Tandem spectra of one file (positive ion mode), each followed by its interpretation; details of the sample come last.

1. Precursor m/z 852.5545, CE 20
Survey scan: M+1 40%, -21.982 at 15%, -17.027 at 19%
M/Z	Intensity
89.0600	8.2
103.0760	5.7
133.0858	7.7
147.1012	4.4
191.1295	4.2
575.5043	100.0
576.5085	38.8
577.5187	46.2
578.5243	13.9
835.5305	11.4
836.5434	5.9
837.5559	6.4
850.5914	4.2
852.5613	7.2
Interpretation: Mass differences fit NH3 to 835.5305. Fragments with one fitting formula: 89.0600 C4H9O2+. Observed at 2.6 min.

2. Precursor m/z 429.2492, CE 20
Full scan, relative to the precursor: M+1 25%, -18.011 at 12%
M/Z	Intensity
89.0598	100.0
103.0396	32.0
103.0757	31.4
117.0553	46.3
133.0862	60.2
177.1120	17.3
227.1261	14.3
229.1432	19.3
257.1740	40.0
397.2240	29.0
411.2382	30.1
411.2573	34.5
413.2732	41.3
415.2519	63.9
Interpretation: Mass differences fit H2O to 411.2382, CH4O to 397.2240. Fragments with one fitting formula: 117.0553 C5H9O3+, 103.0396 C4H7O3+, 89.0598 C4H9O2+. Observed at 2.6 min.

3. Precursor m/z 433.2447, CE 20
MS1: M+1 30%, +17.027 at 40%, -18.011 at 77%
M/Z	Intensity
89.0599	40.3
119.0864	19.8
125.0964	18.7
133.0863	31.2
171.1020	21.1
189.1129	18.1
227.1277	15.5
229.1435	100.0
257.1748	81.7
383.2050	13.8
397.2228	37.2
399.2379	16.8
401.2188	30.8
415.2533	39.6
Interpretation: Ion formula probably C22H33N4O5+. The call may need more than this one scan. (p = 0.83). Observed at 2.6 min.
Peak formulas, by exact mass: 119.0864 = C9H11+ | 125.0964 = C8H13O+ | 171.1020 = C9H15O3+ | 227.1277 = C12H19O4+ | 229.1435 = C12H21O4+ | 397.2228 = C22H29N4O3+ (2 H2O lost) | 401.2188 = C21H29N4O4+ (CH4O lost)

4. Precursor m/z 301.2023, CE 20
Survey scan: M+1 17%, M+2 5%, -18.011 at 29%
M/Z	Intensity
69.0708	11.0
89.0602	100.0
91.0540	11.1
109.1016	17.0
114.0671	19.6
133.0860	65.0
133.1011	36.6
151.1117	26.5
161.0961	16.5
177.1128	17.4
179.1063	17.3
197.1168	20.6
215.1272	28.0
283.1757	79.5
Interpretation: Ion C16H29O5+, likely [M+H-H2O]+ of C16H30O6; structure open. Another ion of the same compound would help confirm this. (p = 0.72). Observed at 2.6 min.
Peak formulas, by exact mass: 69.0708 = C5H9+ | 89.0602 = C4H9O2+ | 91.0540 = C7H7+ | 109.1016 = C8H13+ (C8H16O5 lost) | 133.0860 = C6H13O3+ (C10H16O2 lost) | 133.1011 = C10H13+ (C6H16O5 lost) | 151.1117 = C10H15O+ (C6H14O4 lost) | 161.0961 = C11H13O+ (C5H16O4 lost) | 177.1128 = C8H17O4+ (C8H12O lost) | 197.1168 = C11H17O3+ (C5H12O2 lost) | 215.1272 = C11H19O4+ (C5H10O lost)

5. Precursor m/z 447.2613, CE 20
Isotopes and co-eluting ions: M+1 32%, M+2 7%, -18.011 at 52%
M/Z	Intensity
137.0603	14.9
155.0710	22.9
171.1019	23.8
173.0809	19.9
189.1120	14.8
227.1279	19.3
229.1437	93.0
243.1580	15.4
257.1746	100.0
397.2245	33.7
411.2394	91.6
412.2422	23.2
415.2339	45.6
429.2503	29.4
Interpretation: Ranked ion formulas (unconfirmed): C22H39O9+ 0.64; C23H35N4O5+ 0.29. If right, neutral C22H38O9, [M+H]+. Under C22H39O9+: main product ions: 429.2503 C22H37O8+, 415.2339 C21H35O8+, 411.2394 C22H35O7+, 397.2245 C21H33O7+, 257.1746 C14H25O4+, 243.1580 C13H23O4+, 229.1437 C12H21O4+, 227.1279 C12H19O4+, 189.1120 C9H17O4+, 173.0809 C8H13O4+, 171.1019 C9H15O3+, 155.0710 C8H11O3+, 137.0603 C8H9O2+. Mass differences fit H2O to 429.2503, CH4O to 415.2339, 2 H2O to 411.2394. Observed at 2.6 min.

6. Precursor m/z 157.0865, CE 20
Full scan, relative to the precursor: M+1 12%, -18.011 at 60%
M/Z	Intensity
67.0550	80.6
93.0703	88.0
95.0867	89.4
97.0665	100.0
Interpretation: Ion C8H13O3+, likely [M+H]+ of C8H12O3; structure open. (p = 0.91). Observed at 2.7 min.
Chance of each structure for C8H12O3 [M+H]+: 4-methyl-6-prop-2-enyl-1,3-dioxan-2-one, C=CCC1CC(C)OC(=O)O1 (0.36) | Myrotheciumone B, CC1C2C(=O)OC2CC1(C)O (0.12) | 3a-hydroxy-3,4,5,6,7,7a-hexahydro-1-benzofuran-2-one, O=C1CC2(O)CCCCC2O1 (0.04) | none of these (0.48)
Peak formulas, by exact mass: 67.0550 = C5H7+ (C3H6O3 lost) | 93.0703 = C7H9+ (CH2O2 + H2O lost) | 95.0867 = C7H11+ (CH2O3 lost)

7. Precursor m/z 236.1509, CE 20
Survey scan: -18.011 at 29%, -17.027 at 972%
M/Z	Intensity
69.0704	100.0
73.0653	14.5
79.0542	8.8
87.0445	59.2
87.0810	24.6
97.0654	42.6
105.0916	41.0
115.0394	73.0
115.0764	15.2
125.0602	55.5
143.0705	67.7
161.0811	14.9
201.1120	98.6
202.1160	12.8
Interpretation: [M+NH4]+ of C10H18O5; best candidate, uncertain: neopentyl glycol glutarate, CC(C)(CO)COC(=O)CCCC(=O)O. (p = 0.51). Observed at 2.7 min.
Chance of each structure for C10H18O5 [M+NH4]+: neopentyl glycol glutarate, CC(C)(CO)COC(=O)CCCC(=O)O (0.51) | 5-(5-hydroxypentoxy)-5-oxopentanoic acid, O=C(O)CCCC(=O)OCCCCCO (0.05) | none of these (0.44)
Peak formulas, by exact mass: 69.0704 = C5H9+ (C5H13NO5 lost) | 73.0653 = C4H9O+ (C6H13NO4 lost) | 79.0542 = C6H7+ (C4H15NO5 lost) | 87.0445 = C4H7O2+ (C6H15NO3 lost) | 87.0810 = C5H11O+ (C5H11NO4 lost) | 97.0654 = C6H9O+ (C4H13NO4 lost) | 105.0916 = C5H13O2+ (C5H9NO3 lost) | 115.0394 = C5H7O3+ (C5H15NO2 lost) | 115.0764 = C6H11O2+ (C4H11NO3 lost) | 125.0602 = C7H9O2+ (C3H13NO3 lost) | 143.0705 = C7H11O3+ (C3H11NO2 lost) | 161.0811 = C7H13O4+ (C3H9NO lost) | 201.1120 = C10H17O4+ (H2O + NH3 lost)

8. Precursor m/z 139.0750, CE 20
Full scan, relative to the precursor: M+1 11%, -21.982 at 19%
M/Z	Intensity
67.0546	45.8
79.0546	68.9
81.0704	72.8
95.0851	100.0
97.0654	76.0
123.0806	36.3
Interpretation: Ion C8H11O2+, likely [M+H]+ of C8H10O2; structure open. (p = 0.74). Observed at 2.7 min.
Chance of each structure for C8H10O2 [M+H]+: Creosol, COc1cc(C)ccc1O (0.05) | 3-Acetyl-2,5-dimethylfuran, CC(=O)c1cc(C)oc1C (0.05) | Anisyl alcohol, COc1ccc(CO)cc1 (0.04) | 4-Hydroxyphenylethanol, OCCc1ccc(O)cc1 (0.03) | none of these (0.83)
Peak formulas, by exact mass: 67.0546 = C5H7+ (C3H4O2 lost) | 79.0546 = C6H7+ (C2H4O2 lost) | 81.0704 = C6H9+ (C2H2O2 lost) | 95.0851 = C7H11+ (CO2 lost) | 97.0654 = C6H9O+ (C2H2O lost)

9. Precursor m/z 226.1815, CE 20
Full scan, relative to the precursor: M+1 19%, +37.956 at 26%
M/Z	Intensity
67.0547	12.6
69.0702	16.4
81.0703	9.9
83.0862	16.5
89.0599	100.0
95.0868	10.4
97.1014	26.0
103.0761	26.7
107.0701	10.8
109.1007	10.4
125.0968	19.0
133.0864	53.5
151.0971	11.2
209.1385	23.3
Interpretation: Ion formula probably C13H24NO2+. (p = 0.69). Observed at 2.7 min.
Peak formulas, by exact mass: 67.0547 = C5H7+ (C8H17NO2 lost) | 69.0702 = C5H9+ (C8H15NO2 lost) | 81.0703 = C6H9+ (C7H15NO2 lost) | 83.0862 = C6H11+ (C7H13NO2 lost) | 95.0868 = C7H11+ (C6H13NO2 lost) | 97.1014 = C7H13+ (C6H11NO2 lost) | 103.0761 = C5H11O2+ (C8H13N lost) | 109.1007 = C8H13+ (C5H11NO2 lost) | 125.0968 = C8H13O+ (C5H11NO lost)

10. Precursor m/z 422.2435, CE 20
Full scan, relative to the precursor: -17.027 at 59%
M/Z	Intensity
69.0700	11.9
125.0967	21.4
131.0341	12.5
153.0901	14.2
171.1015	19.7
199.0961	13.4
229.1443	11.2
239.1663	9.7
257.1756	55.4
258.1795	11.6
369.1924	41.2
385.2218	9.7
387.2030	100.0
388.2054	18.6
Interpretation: Fragments with one fitting formula: 69.0700 C5H9+. Observed at 2.7 min.

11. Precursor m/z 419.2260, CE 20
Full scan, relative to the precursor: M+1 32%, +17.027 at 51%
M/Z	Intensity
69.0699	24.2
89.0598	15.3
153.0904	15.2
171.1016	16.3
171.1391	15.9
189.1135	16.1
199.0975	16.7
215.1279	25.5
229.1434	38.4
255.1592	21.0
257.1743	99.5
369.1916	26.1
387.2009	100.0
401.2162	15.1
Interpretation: Ranked ion formulas (unconfirmed): C20H35O9+ 0.86. If right, neutral C20H34O9, [M+H]+. Under C20H35O9+: fragments: 401.2162 C20H33O8+, 387.2009 C19H31O8+, 369.1916 C19H29O7+, 257.1743 C14H25O4+, 255.1592 C14H23O4+, 229.1434 C12H21O4+, 215.1279 C11H19O4+, 199.0975 C10H15O4+, 189.1135 C9H17O4+, 171.1391 C10H19O2+, 171.1016 C9H15O3+, 153.0904 C9H13O2+, 89.0598 C4H9O2+, 69.0699 C5H9+. Mass differences fit H2O to 401.2162, CH4O to 387.2009, C6H10O5 to 257.1743. Observed at 2.8 min.

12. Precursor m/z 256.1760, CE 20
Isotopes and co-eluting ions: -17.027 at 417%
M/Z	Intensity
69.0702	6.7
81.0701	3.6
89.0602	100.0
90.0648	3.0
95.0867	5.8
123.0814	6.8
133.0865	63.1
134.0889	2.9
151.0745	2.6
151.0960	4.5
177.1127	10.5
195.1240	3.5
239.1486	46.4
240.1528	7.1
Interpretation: [M+NH4]+ of C10H22O6, probably pentaethylene glycol, OCCOCCOCCOCCOCCO. (p = 0.90). Observed at 2.8 min.
Chance of each structure for C10H22O6 [M+NH4]+: pentaethylene glycol, OCCOCCOCCOCCOCCO (0.90) | none of these (0.10)
Peak formulas, by exact mass: 69.0702 = C5H9+ (C5H17NO6 lost) | 89.0602 = C4H9O2+ from *CCOCCO | 95.0867 = C7H11+ (C3H15NO6 lost) | 123.0814 = C8H11O+ (C2H15NO5 lost) | 133.0865 = C6H13O3+ from *CCOCCOCCO | 151.0960 = C6H15O4+ from *OCCOCCOCCO | 177.1127 = C8H17O4+ from *CCOCCOCCOCCO | 239.1486 = C10H23O6+ (NH3 lost)

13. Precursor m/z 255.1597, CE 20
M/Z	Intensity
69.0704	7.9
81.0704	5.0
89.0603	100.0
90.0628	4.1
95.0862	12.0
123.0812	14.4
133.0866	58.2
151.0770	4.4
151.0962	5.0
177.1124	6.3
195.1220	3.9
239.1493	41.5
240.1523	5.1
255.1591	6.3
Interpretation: Ion formula probably C14H23O4+. Another ion of the same compound would help confirm this. (p = 0.72). Observed at 2.8 min.
Peak formulas, by exact mass: 69.0704 = C5H9+ (C9H14O4 lost) | 81.0704 = C6H9+ (C8H14O4 lost) | 95.0862 = C7H11+ (C7H12O4 lost) | 123.0812 = C8H11O+ (C6H12O3 lost) | 151.0770 = C9H11O2+ (C5H12O2 lost) | 151.0962 = C6H15O4+ (C8H8 lost) | 255.1591 = C14H23O4+ precursor

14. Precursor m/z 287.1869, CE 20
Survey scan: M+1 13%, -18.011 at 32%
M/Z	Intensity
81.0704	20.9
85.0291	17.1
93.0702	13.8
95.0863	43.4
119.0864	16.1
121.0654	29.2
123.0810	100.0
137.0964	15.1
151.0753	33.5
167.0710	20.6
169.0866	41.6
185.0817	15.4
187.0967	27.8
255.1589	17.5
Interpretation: Ion C15H27O5+, likely [M+H]+ of C15H26O5; structure open. A better scan would help confirm this. (p = 0.78). Observed at 2.8 min.
Peak formulas, by exact mass: 81.0704 = C6H9+ | 85.0291 = C4H5O2+ | 93.0702 = C7H9+ (C8H18O5 lost) | 95.0863 = C7H11+ (C8H16O5 lost) | 119.0864 = C9H11+ (C6H16O5 lost) | 121.0654 = C8H9O+ (C7H18O4 lost) | 123.0810 = C8H11O+ (C7H16O4 lost) | 137.0964 = C9H13O+ (C6H14O4 lost) | 151.0753 = C9H11O2+ (C6H16O3 lost) | 169.0866 = C9H13O3+ (C6H14O2 lost) | 185.0817 = C9H13O4+ (C6H14O lost) | 187.0967 = C9H15O4+ (C6H12O lost) | 255.1589 = C14H23O4+ (CH4O lost)

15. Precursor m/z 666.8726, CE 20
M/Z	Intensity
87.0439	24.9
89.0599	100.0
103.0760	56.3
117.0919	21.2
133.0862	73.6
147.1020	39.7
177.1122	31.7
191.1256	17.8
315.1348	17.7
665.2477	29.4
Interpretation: Fragments with one fitting formula: 89.0599 C4H9O2+, 87.0439 C4H7O2+. The spectrum may be mixed. Observed at 2.9 min.

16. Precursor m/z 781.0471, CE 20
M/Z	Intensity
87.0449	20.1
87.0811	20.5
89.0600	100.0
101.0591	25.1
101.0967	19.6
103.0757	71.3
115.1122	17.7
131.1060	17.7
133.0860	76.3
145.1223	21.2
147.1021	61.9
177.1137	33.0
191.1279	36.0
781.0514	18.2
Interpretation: Fragments with one fitting formula: 89.0600 C4H9O2+, 87.0449 C4H7O2+. The spectrum may be mixed. Observed at 2.9 min.

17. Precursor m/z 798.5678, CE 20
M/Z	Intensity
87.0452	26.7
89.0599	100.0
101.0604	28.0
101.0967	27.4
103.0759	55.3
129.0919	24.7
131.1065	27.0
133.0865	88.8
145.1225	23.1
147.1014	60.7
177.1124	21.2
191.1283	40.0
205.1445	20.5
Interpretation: Fragments with one fitting formula: 129.0919 C7H13O2+, 89.0599 C4H9O2+, 87.0452 C4H7O2+. The spectrum may be mixed. Observed at 3.0 min.

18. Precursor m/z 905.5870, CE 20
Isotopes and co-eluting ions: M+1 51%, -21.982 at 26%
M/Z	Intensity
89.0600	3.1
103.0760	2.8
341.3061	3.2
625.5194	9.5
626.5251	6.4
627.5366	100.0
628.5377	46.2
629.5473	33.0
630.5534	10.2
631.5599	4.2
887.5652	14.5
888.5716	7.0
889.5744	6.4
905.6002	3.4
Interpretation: Tentatively the lipid PI 38:4 (C47H83O13P, [M+NH4]+). The selected precursor is its M+1 isotope peak. (p = 0.57). Observed at 3.0 min.

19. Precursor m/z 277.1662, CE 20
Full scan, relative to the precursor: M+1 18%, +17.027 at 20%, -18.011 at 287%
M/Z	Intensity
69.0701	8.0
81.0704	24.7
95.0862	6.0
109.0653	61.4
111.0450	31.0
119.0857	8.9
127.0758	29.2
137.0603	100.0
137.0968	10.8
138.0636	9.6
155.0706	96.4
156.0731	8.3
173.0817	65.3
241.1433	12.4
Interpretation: Ion formula probably C13H25O6+. Another ion of the same compound would help confirm this. (p = 0.87). Observed at 3.0 min.
Peak formulas, by exact mass: 69.0701 = C5H9+ | 81.0704 = C6H9+ (C7H16O6 lost) | 95.0862 = C7H11+ (C6H14O6 lost) | 109.0653 = C7H9O+ (C6H16O5 lost) | 111.0450 = C6H7O2+ (C7H18O4 lost) | 119.0857 = C9H11+ (C4H14O6 lost) | 127.0758 = C7H11O2+ (C6H14O4 lost) | 137.0603 = C8H9O2+ (C5H16O4 lost) | 137.0968 = C9H13O+ (C4H12O5 lost) | 173.0817 = C8H13O4+ (C5H12O2 lost) | 241.1433 = C13H21O4+ (2 H2O lost)

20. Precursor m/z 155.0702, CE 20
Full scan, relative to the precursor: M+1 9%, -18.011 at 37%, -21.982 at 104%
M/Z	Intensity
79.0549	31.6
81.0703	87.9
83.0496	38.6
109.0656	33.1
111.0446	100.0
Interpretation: Ion C8H11O3+, likely [M+H]+ of C8H10O3; structure open. (p = 0.78). Observed at 3.0 min.
Peak formulas, by exact mass: 79.0549 = C6H7+ (C2H4O3 lost) | 81.0703 = C6H9+ (C2H2O3 lost) | 83.0496 = C5H7O+ (C3H4O2 lost) | 109.0656 = C7H9O+ (CH2O2 lost) | 111.0446 = C6H7O2+ (C2H4O lost)

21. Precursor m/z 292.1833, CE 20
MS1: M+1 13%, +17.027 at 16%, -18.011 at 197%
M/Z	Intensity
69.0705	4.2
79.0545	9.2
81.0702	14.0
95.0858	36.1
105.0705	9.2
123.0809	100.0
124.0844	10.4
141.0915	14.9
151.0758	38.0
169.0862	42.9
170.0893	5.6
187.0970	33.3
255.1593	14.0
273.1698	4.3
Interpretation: Ion C14H27O6+, likely [M+H]+ of C14H26O6; structure open. The selected precursor is its M+1 isotope peak. (p = 0.76). Observed at 3.0 min.

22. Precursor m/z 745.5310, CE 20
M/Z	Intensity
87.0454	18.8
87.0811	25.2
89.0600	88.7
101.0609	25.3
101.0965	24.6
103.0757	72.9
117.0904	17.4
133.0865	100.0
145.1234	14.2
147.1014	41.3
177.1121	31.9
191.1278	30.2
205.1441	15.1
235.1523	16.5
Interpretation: Ranked ion formulas (unconfirmed): C37H77O14+ 0.15. Fragments with one fitting formula: 145.1234 C8H17O2+, 101.0609 C5H9O2+, 89.0600 C4H9O2+, 87.0454 C4H7O2+. The spectrum may be mixed. Observed at 3.0 min.

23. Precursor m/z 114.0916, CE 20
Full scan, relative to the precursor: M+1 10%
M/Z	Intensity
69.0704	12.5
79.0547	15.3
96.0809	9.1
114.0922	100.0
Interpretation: [M+H]+ of C6H11NO, probably Caprolactam, OC1=NCCCCC1. (p = 0.71). Observed at 3.0 min.
Chance of each structure for C6H11NO [M+H]+: Caprolactam, OC1=NCCCCC1 (0.71) | none of these (0.29)
Peak formulas, by exact mass: 69.0704 = C5H9+ (CH3NO lost) | 79.0547 = C6H7+ (H2O + NH3 lost) | 96.0809 = C6H10N+ (H2O lost) | 114.0922 = C6H12NO+ precursor

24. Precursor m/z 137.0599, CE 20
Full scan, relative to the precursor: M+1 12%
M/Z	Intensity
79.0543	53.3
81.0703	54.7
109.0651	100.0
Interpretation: Ion formula C8H9O2+; adduct and structure open. (p = 1.00). Observed at 3.0 min.
Peak formulas, by exact mass: 79.0543 = C6H7+ (C2H2O2 lost) | 81.0703 = C6H9+ (C2O2 lost) | 109.0651 = C7H9O+ (CO lost)

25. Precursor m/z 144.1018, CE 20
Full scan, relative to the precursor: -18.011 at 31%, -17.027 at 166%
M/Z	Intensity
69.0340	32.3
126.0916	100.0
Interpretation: Ion formula C7H14NO2+; adduct and structure open. (p = 0.99). Observed at 3.0 min.
Peak formulas, by exact mass: 69.0340 = C4H5O+ (C3H9NO lost) | 126.0916 = C7H12NO+ (H2O lost)

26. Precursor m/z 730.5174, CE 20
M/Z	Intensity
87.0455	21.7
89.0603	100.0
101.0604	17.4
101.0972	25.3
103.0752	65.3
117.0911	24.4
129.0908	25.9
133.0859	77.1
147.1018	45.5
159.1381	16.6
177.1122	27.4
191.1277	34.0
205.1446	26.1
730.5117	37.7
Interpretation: Fragments with one fitting formula: 101.0972 C6H13O+, 89.0603 C4H9O2+. The spectrum may be mixed. Observed at 3.0 min.

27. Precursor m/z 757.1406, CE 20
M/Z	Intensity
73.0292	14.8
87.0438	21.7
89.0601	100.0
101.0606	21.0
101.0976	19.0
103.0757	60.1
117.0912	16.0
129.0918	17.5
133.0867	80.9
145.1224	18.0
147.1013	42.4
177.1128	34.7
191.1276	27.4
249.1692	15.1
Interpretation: Ranked ion formulas (unconfirmed): C38H29O17+ 0.16; C31H33O22+ 0.08. Fragments with one fitting formula: 101.0976 C6H13O+, 101.0606 C5H9O2+, 89.0601 C4H9O2+, 87.0438 C4H7O2+, 73.0292 C3H5O2+. The spectrum may be mixed. Observed at 3.1 min.

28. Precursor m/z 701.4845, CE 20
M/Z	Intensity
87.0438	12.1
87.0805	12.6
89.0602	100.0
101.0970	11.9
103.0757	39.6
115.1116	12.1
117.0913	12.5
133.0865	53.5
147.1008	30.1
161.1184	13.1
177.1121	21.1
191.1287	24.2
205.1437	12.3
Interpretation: Ranked ion formulas (unconfirmed): C38H69O11+ 0.41. Fragments with one fitting formula: 161.1184 C8H17O3+, 101.0970 C6H13O+, 89.0602 C4H9O2+, 87.0438 C4H7O2+. The spectrum may be mixed. Observed at 3.1 min.

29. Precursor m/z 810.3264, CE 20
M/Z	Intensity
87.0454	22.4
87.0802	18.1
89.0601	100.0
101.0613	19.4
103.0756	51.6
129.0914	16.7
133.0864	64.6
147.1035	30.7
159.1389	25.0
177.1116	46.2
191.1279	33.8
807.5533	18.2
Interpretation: Fragments with one fitting formula: 89.0601 C4H9O2+, 87.0454 C4H7O2+. The spectrum may be mixed. Observed at 3.1 min.

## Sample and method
Organism or sample type: Homo sapiens
MS platform: Bruker Impact II QqTOF
Clinical group: decompensated NAFLD-related cirrhosis
Material: serum
Method: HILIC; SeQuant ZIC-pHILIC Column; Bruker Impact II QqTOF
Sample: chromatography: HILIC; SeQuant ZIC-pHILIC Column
Dataset: Cirrhosis-related metabolomics study
